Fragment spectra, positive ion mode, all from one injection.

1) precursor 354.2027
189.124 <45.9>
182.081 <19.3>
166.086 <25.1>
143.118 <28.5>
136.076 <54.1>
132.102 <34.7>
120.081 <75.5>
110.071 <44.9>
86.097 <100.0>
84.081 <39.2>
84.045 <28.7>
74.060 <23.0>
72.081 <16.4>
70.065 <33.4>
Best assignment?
Peaks explained: 189.124 C8H17N2O3+, 136.076 C8H10NO+, 120.081 C8H10N+, 110.071 C5H8N3+, 86.097 C5H12N+, 84.081 C5H10N+. Ion formula probably C17H28N3O5+. Estimated probability 0.60. It comes off at 43 s.

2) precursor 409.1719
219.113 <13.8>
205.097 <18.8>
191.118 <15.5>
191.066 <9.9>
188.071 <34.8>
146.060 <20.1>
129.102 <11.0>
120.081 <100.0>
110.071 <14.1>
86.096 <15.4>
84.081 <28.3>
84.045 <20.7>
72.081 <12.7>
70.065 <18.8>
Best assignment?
Tentatively Gln-Asp-Phe, NC(=O)CCC(N)C(=O)NC(CC(=O)O)C(=O)NC(Cc1ccccc1)C(=O)O or a related isomer (C18H24N4O7, [M+H]+). Estimated probability 0.64. It comes off at 78 s.
Possible structures for C18H24N4O7 [M+H]+ (probability): Gln-Asp-Phe, NC(=O)CCC(N)C(=O)NC(CC(=O)O)C(=O)NC(Cc1ccccc1)C(=O)O, p=64%; not listed, p=36%

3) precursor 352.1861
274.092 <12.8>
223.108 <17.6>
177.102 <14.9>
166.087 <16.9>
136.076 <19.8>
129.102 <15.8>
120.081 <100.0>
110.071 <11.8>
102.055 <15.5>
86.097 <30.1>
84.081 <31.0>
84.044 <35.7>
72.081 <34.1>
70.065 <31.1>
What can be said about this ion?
Likely formula C17H25N3O5 ([M+H]+, ion C17H26N3O5+). Estimated probability 0.76. It comes off at 81 s.

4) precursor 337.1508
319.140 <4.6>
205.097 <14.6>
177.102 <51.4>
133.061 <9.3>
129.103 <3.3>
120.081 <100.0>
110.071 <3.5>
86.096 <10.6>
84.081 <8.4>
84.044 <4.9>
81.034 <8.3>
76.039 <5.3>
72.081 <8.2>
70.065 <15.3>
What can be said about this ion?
Tentatively NCC(=O)NC(Cc1ccccc1)C(=O)NCC(=O)NCC(=O)O or a related isomer (C15H20N4O5, [M+H]+). Estimated probability 0.51. It comes off at 85 s.
Possible structures for C15H20N4O5 [M+H]+ (probability): NCC(=O)NC(Cc1ccccc1)C(=O)NCC(=O)NCC(=O)O, p=51%; not listed, p=49%

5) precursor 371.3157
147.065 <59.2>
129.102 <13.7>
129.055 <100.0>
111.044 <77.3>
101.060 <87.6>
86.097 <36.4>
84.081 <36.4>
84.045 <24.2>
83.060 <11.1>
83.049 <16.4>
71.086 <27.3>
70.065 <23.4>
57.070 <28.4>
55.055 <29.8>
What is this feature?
Low-mass fragments fit 129.055 C6H9O3+, 111.044 C6H7O2+, 101.060 C5H9O2+. No confident formula. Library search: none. It comes off at 86 s.

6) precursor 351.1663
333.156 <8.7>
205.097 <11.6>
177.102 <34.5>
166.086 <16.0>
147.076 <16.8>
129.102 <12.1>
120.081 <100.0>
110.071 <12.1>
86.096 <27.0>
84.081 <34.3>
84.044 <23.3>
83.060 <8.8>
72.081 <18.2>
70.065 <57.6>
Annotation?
Assigned ions: 177.102 C10H13N2O+, 120.081 C8H10N+, 84.081 C5H10N+, 70.065 C4H8N+. Ion formula probably C16H23N4O5+. Estimated probability 0.58. It comes off at 117 s.

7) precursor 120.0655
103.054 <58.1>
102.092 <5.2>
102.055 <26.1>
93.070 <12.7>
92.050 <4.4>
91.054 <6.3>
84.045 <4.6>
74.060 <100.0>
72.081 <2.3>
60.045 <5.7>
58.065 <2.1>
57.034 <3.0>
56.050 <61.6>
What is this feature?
Precursor loses H2O to 102.055, CH2O2 to 74.060, CH2O2 + H2O to 56.050. [M+H]+ of C4H9NO3; best candidate, uncertain: threonine, CC(O)C(N)C(=O)O. Class: Carboxylic acids and derivatives. Estimated probability 0.62. It comes off at 165 s.
Possible structures for C4H9NO3 [M+H]+ (probability): threonine, CC(O)C(N)C(=O)O, p=62%; Homoserine, NC(CCO)C(=O)O, p=5%; not listed, p=33%

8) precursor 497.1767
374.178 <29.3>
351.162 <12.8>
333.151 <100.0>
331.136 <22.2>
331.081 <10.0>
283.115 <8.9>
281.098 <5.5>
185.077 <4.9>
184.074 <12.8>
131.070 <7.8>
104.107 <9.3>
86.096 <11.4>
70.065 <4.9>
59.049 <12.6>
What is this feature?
Low-mass fragments fit 104.107 C5H14NO+, 86.096 C5H12N+, 59.049 C3H7O+. No confident formula. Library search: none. It comes off at 171 s.

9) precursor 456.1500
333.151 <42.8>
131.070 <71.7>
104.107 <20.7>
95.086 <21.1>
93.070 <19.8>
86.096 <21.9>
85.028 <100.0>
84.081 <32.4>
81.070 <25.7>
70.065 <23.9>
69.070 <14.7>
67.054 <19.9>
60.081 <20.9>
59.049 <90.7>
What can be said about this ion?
Low-mass fragments fit 131.070 C6H11O3+, 85.028 C4H5O2+, 59.049 C3H7O+. No confident formula. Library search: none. It comes off at 172 s.

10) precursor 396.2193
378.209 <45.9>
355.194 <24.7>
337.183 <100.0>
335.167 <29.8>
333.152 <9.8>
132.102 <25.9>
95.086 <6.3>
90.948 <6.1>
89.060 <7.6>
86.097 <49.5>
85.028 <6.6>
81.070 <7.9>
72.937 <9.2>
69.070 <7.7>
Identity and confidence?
Precursor loses H2O to 378.209. Candidate ion formulas, none certain: C21H34NO4S+ (score 0.83, explains 87%). Under C21H34NO4S+: fragments: 378.209 C21H32NO3S+, 355.194 C19H31O4S+, 337.183 C19H29O3S+, 335.167 C19H27O3S+, 132.102 C6H14NO2+, 86.097 C5H12N+. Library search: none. It comes off at 186 s.

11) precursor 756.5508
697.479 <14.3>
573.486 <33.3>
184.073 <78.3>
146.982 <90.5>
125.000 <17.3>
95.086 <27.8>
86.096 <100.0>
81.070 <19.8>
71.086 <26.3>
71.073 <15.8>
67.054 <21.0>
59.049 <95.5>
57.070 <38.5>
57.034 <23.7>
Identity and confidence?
Precursor loses C3H9N to 697.479. Probably PC 34:3, C42H78NO8P, as [M+H]+. A better scan would help confirm this. Estimated probability 0.75. It comes off at 252 s.

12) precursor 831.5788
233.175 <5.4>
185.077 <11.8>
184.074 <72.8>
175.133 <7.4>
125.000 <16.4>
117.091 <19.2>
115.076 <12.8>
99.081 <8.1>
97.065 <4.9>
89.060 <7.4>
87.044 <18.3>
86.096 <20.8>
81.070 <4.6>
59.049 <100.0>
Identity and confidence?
Low-mass fragments fit 117.091 C6H13O2+, 86.096 C5H12N+, 59.049 C3H7O+. No confident formula. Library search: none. It comes off at 253 s.

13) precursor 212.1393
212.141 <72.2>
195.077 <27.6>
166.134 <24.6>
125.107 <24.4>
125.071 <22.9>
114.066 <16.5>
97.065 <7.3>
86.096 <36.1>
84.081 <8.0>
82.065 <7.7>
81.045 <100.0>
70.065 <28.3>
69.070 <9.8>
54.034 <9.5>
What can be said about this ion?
Precursor loses CH2O2 to 166.134. Low-mass fragments fit 86.096 C5H12N+, 81.045 C4H5N2+, 70.065 C4H8N+. Candidate ion formulas, none certain: C10H18N3O2+ (score 0.87, explains 93%). The first would be C10H17N3O2 as [M+H]+. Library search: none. It comes off at 262 s.

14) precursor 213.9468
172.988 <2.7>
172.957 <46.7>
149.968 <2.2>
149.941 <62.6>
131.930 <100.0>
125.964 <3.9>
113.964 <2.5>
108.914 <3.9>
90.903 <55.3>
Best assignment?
Reads as inorganic or metal-containing ion. Estimated probability 0.80. It comes off at 352 s.

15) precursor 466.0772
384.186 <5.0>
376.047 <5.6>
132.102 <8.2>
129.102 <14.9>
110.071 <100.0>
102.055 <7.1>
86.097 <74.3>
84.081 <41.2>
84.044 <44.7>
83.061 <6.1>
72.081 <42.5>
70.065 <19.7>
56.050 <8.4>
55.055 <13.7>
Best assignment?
Low-mass fragments fit 110.071 C5H8N3+, 86.097 C5H12N+, 84.044 C4H6NO+. Candidate ion formulas, none certain: C15H22N3O10P2+ (score 0.16, explains 89%). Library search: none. It comes off at 365 s.

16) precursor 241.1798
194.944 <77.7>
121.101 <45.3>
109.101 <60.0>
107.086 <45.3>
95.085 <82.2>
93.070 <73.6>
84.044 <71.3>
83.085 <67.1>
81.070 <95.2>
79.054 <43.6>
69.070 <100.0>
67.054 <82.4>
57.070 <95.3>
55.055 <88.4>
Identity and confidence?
Low-mass fragments fit 81.070 C6H9+, 69.070 C5H9+, 57.070 C4H9+. No confident formula. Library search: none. It comes off at 410 s.

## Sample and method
Organism or sample type: Mus musculus
Instrument: Q Exactive
Preparation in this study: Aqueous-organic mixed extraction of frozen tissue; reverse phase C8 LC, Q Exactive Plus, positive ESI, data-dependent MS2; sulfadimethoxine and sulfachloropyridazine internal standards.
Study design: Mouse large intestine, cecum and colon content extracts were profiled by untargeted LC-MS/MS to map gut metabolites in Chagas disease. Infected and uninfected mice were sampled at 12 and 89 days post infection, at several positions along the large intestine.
Sample: time: 12 days post infection; treatment: uninfected control; method: reverse phase C8, positive ESI, Q Exactive Plus, ddMS2; material: cecum tissue; health: healthy
Dataset: Mice GIMap Large-Intestine Positive
